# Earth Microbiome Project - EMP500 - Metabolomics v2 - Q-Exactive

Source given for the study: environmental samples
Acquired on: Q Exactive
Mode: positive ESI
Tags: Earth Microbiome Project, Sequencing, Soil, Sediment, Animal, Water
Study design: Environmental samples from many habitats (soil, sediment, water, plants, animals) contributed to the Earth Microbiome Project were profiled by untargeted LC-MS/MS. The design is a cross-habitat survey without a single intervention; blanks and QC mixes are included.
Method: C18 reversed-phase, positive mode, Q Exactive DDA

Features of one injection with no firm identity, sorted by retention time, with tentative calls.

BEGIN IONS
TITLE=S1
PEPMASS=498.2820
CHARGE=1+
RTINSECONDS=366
313.2734 999 C19H37O3+
88.0393 586 C3H6NO2+
155.0102 311 C3H8O5P+
106.0498 310 C3H8NO3+
57.0703 126 C4H9+
71.0858 119 C5H11+
95.0855 107 C7H11+
393.2395 93 C19H38O6P+
98.9841 86 H4O4P+
60.0448 82 C2H6NO+
END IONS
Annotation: A weak lead: LPS 16:0, C22H44NO9P, [M+H]+.

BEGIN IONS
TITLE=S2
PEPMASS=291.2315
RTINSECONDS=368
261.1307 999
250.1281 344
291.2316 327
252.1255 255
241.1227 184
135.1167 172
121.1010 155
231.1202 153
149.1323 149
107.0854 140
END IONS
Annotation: Composition C19H31O2+; not identified further. Some main peaks are unassigned, so the spectrum may be mixed.

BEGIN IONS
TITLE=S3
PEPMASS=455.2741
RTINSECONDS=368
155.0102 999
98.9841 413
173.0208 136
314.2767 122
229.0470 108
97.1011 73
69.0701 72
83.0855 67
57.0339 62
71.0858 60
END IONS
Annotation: Fragments with one fitting formula: 97.1011 C7H13+, 83.0855 C6H11+, 71.0858 C5H11+, 69.0701 C5H9+, 57.0339 C3H5O+. No formula scored well. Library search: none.
